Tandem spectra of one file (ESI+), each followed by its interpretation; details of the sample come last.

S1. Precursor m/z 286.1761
ms2 = [(70.0659, 1.00, "C4H8N+"), (169.1337, 0.51, "C9H17N2O+"), (197.1287, 0.25, "C10H17N2O2+ (C3H7NO2 lost)"), (286.1775, 0.15, "C13H24N3O4+ precursor"), (72.0815, 0.09, "C4H10N+"), (189.1236, 0.06, "C8H17N2O3+ (C5H7NO lost)")]
Identity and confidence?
Tentatively Pro-Val-Ala, CC(NC(=O)C(NC(=O)C1CCCN1)C(C)C)C(=O)O or a related isomer (C13H23N3O4, [M+H]+). Likely class: Carboxylic acids and derivatives. It comes off at 138 s.
Structure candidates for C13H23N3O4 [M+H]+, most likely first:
- Pro-Val-Ala, CC(NC(=O)C(NC(=O)C1CCCN1)C(C)C)C(=O)O 0.69
- something else 0.31

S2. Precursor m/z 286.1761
ms2 = [(70.0659, 1.00, "C4H8N+"), (138.0220, 0.76), (117.1026, 0.65, "C5H13N2O+"), (86.0971, 0.53, "C5H12N+"), (175.1192, 0.53), (84.0814, 0.33, "C5H10N+"), (224.1035, 0.25, "C10H14N3O3+ (C3H10O lost)"), (271.1766, 0.25), (158.0924, 0.23, "C6H12N3O2+"), (112.0875, 0.19, "C5H10N3+"), (230.0694, 0.16), (100.0764, 0.15, "C5H10NO+"), (129.1026, 0.15, "C6H13N2O+"), (116.0710, 0.14, "C5H10NO2+"), (126.0224, 0.12), (109.0762, 0.11, "C6H9N2+"), (184.0268, 0.09), (120.0113, 0.09)]
Best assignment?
C13H24N3O4+; most likely C13H23N3O4 as [M+H]+. No structure assigned. A better scan would help confirm this. It comes off at 139 s.

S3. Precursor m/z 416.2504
ms2 = [(401.2296, 1.00), (70.0659, 0.55, "C4H8N+"), (84.0814, 0.44, "C5H10N+"), (100.0763, 0.44, "C5H10NO+"), (129.1024, 0.30, "C6H13N2O+"), (375.2490, 0.27), (140.0713, 0.21, "C7H10NO2+"), (71.0692, 0.20), (247.1546, 0.16, "C12H23O5+"), (101.0796, 0.15), (141.0743, 0.10), (246.1538, 0.10), (345.2404, 0.08, "C17H33N2O5+ (CHN3O lost)"), (245.1502, 0.08, "C11H21N2O4+"), (110.0721, 0.07, "C5H8N3+"), (404.0351, 0.06), (88.0763, 0.06, "C4H10NO+"), (142.0758, 0.05)]
What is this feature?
Best ion formula, uncertain: C18H34N5O6+. It comes off at 142 s.

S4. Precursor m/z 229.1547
ms2 = [(229.1546, 1.00, "C11H21N2O3+ precursor"), (142.0863, 0.24, "C7H12NO2+ (C4H9NO lost)"), (70.0658, 0.15, "C4H8N+"), (124.0759, 0.02, "C7H10NO+"), (114.0552, 0.02, "C5H8NO2+"), (170.0812, 0.01, "C8H12NO3+ (C3H9N lost)"), (114.0916, 0.01, "C6H12NO+")]
What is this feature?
Tentatively Tmap, CC(C(=O)N1CCCC1C(=O)[O-])[N+](C)(C)C or a related isomer (C11H21N2O3, [M]+). Likely class: Carboxylic acids and derivatives. It comes off at 143 s.
Structure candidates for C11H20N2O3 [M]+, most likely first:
- Tmap, CC(C(=O)N1CCCC1C(=O)[O-])[N+](C)(C)C 0.40
- something else 0.60

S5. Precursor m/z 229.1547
ms2 = [(120.0659, 1.00, "C4H10NO3+"), (84.0450, 0.95, "C4H6NO+"), (70.0659, 0.73, "C4H8N+"), (144.0915, 0.49), (74.0607, 0.46, "C3H8NO+"), (102.0554, 0.35, "C4H8NO2+"), (143.0901, 0.29), (71.0692, 0.26), (142.0864, 0.24, "C7H12NO2+ (C4H9NO lost)"), (213.0872, 0.24), (140.0708, 0.20, "C7H10NO2+ (C4H11NO lost)"), (130.0500, 0.18, "C5H8NO3+ (C6H13N lost)"), (84.0814, 0.14, "C5H10N+"), (185.1113, 0.12), (115.0872, 0.10, "C5H11N2O+"), (159.0766, 0.10, "C6H11N2O3+ (C5H10 lost)"), (72.0815, 0.10, "C4H10N+"), (185.0927, 0.09, "C8H13N2O3+ (C3H8 lost)")]
What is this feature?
C11H21N2O3+; most likely C11H20N2O3 as [M+H]+. No structure assigned. Likely class: Carboxylic acids and derivatives. It comes off at 143 s.

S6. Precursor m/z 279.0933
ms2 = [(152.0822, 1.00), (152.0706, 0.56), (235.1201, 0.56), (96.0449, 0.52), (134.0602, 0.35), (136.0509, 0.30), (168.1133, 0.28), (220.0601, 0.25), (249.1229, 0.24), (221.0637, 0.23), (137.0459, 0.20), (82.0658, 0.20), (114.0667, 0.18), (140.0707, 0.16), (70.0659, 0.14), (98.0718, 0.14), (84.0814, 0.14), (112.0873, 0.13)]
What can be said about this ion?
Fragments with one fitting formula: 152.0822 C7H10N3O+, 152.0706 C8H10NO2+, 140.0707 C7H10NO2+, 114.0667 C4H8N3O+, 112.0873 C5H10N3+, 98.0718 C4H8N3+, 96.0449 C5H6NO+, 84.0814 C5H10N+, 82.0658 C5H8N+. It comes off at 146 s.

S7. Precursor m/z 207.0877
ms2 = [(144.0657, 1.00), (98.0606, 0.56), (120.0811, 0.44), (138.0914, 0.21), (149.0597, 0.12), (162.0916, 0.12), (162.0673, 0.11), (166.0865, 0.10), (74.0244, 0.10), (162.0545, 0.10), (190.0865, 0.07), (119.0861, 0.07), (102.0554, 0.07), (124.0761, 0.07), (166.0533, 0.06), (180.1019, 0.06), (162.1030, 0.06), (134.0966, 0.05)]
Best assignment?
Losses from the precursor: CH3NO to 162.0673. Fragments with one fitting formula: 144.0657 C6H10NO3+, 138.0914 C8H12NO+, 134.0966 C9H12N+, 124.0761 C7H10NO+, 102.0554 C4H8NO2+, 98.0606 C5H8NO+, 74.0244 C2H4NO2+. It comes off at 148 s.

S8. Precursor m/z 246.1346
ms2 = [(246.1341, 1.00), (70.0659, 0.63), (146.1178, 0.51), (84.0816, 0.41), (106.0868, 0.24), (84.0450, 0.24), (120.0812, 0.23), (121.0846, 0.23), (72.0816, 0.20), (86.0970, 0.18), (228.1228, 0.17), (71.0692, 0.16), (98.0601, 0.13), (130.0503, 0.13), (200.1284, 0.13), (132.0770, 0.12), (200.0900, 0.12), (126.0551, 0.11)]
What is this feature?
Losses from the precursor: CH2O2 to 200.1284, C6H10O5 to 84.0816. Fragments with one fitting formula: 146.1178 C7H16NO2+, 130.0503 C5H8NO3+, 126.0551 C6H8NO2+, 106.0868 C4H12NO2+, 98.0601 C5H8NO+, 86.0970 C5H12N+, 84.0816 C5H10N+, 84.0450 C4H6NO+, 70.0659 C4H8N+. Commonly read as 86.0970 (leucine or isoleucine immonium), 84.0816 (lysine or pipecolate immonium), 84.0450 (glutamate or glutamine fragment), though other structures fit. It comes off at 155 s.

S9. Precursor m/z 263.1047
ms2 = [(70.0659, 1.00, "C4H8N+"), (263.1061, 0.57, "C10H19N2O4S+ precursor"), (166.0532, 0.33, "C5H12NO3S+ (C5H7NO lost)"), (199.1081, 0.30, "C9H15N2O3+ (CH4OS lost)"), (130.0500, 0.15, "C5H8NO3+"), (245.0435, 0.13), (74.0609, 0.09, "C3H8NO+"), (164.9306, 0.09), (84.0454, 0.09, "C4H6NO+"), (161.0603, 0.08, "C10H9O2+"), (246.0885, 0.07), (74.0247, 0.07, "C2H4NO2+"), (110.0721, 0.07), (84.0816, 0.07, "C5H10N+"), (156.0774, 0.06), (190.0986, 0.05), (120.0663, 0.05, "C4H10NO3+"), (217.1208, 0.05)]
Best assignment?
C10H19N2O4S+; most likely C10H18N2O4S as [M+H]+. No structure assigned. Likely class: Carboxylic acids and derivatives. A better scan would help confirm this. It comes off at 159 s.
Structure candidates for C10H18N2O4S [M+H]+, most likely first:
- CS(=O)CCC(NC(=O)C1CCCN1)C(=O)O (in silico) 0.17
- something else 0.83

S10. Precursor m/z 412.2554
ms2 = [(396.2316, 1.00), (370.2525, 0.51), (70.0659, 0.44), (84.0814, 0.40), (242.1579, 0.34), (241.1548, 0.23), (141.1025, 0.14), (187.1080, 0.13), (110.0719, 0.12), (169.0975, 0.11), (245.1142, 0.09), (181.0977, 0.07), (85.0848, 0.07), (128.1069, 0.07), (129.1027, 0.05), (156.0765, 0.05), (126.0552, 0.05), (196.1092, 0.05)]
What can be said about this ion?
Fragments with one fitting formula: 169.0975 C8H13N2O2+, 141.1025 C7H13N2O+, 129.1027 C6H13N2O+, 128.1069 C7H14NO+, 84.0814 C5H10N+. Commonly read as 84.0814 (lysine or pipecolate immonium), though other structures fit. It comes off at 163 s.

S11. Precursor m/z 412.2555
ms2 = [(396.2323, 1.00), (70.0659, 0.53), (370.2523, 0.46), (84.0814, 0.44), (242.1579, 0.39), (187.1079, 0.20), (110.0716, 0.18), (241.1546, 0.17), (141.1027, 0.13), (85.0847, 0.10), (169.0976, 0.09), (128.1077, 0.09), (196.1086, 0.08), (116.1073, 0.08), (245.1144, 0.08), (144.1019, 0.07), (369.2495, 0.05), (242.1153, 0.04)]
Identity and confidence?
Fragments with one fitting formula: 169.0976 C8H13N2O2+, 144.1019 C7H14NO2+, 141.1027 C7H13N2O+, 128.1077 C7H14NO+, 116.1073 C6H14NO+, 110.0716 C5H8N3+, 84.0814 C5H10N+, 70.0659 C4H8N+. Commonly read as 110.0716 (histidine immonium), 84.0814 (lysine or pipecolate immonium), 70.0659 (proline immonium), though other structures fit. It comes off at 165 s.

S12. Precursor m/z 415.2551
ms2 = [(126.0916, 1.00, "C7H12NO+"), (70.0659, 0.97, "C4H8N+"), (415.2565, 0.85, "C19H35N4O6+ precursor"), (84.0814, 0.64, "C5H10N+"), (140.0706, 0.28, "C7H10NO2+"), (356.1808, 0.21), (158.0811, 0.20, "C7H12NO3+"), (371.2282, 0.15, "C17H31N4O5+ (C2H4O lost)"), (189.1235, 0.11, "C8H17N2O3+"), (128.0711, 0.10, "C6H10NO2+"), (112.0764, 0.09, "C6H10NO+"), (286.1769, 0.09, "C13H24N3O4+"), (186.0770, 0.06, "C8H12NO4+"), (129.1026, 0.05, "C6H13N2O+"), (110.0716, 0.04, "C5H8N3+"), (238.1548, 0.04, "C12H20N3O2+")]
Identity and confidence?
Best ion formula, uncertain: C19H35N4O6+. It comes off at 170 s.

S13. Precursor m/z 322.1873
ms2 = [(70.0659, 1.00, "C4H8N+"), (127.0868, 0.53, "C6H11N2O+"), (264.1345, 0.32, "C13H18N3O3+ (C2H6N2 lost)"), (84.0816, 0.28, "C5H10N+"), (306.1638, 0.26), (71.0694, 0.25), (175.1192, 0.21, "C6H15N4O2+"), (176.1236, 0.17), (110.0718, 0.16, "C5H8N3+"), (112.0870, 0.15, "C5H10N3+"), (126.0550, 0.14, "C6H8NO2+"), (168.0656, 0.13, "C8H10NO3+"), (98.0607, 0.10, "C5H8NO+"), (120.0814, 0.09, "C8H10N+"), (116.0710, 0.09, "C5H10NO2+"), (210.1238, 0.07, "C10H16N3O2+"), (238.1552, 0.07, "C12H20N3O2+ (C3H4N2O lost)"), (158.0929, 0.07, "C6H12N3O2+")]
What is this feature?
Best ion formula, uncertain: C15H24N5O3+. It comes off at 173 s.

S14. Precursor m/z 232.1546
ms2 = [(161.1369, 1.00), (101.0603, 0.88, "C5H9O2+"), (102.0634, 0.70), (74.0608, 0.46, "C3H8NO+"), (160.1334, 0.40, "C8H18NO2+ (C3H4O2 lost)"), (72.0816, 0.29, "C4H10N+"), (174.0858, 0.26), (144.0662, 0.22, "C6H10NO3+ (C5H12O lost)"), (86.0971, 0.20, "C5H12N+"), (169.0612, 0.18), (116.0714, 0.18, "C5H10NO2+"), (187.1085, 0.17), (118.0869, 0.14, "C5H12NO2+"), (84.0814, 0.12, "C5H10N+"), (90.0554, 0.11, "C3H8NO2+"), (173.0929, 0.11), (127.0871, 0.10), (102.0555, 0.10, "C4H8NO2+")]
What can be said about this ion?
Ion formula C11H22NO4+; adduct and structure open. Likely class: Carboxylic acids and derivatives. It comes off at 178 s.

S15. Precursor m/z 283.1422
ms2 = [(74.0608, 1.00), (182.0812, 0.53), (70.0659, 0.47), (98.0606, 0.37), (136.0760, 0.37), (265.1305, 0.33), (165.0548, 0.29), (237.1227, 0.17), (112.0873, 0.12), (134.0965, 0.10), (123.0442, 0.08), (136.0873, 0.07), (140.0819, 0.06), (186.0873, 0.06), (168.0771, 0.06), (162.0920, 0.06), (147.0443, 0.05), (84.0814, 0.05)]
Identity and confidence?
Fragments with one fitting formula: 168.0771 C7H10N3O2+, 136.0873 C7H10N3+, 136.0760 C8H10NO+, 134.0965 C9H12N+, 123.0442 C7H7O2+, 112.0873 C5H10N3+, 98.0606 C5H8NO+, 84.0814 C5H10N+, 74.0608 C3H8NO+, 70.0659 C4H8N+. Commonly read as 136.0760 (tyrosine immonium), 70.0659 (proline immonium), though other structures fit. It comes off at 186 s.

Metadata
Mass spectrometer: Q Exactive
Run details: extract: PBS; medium: SY; run type: medium control
Data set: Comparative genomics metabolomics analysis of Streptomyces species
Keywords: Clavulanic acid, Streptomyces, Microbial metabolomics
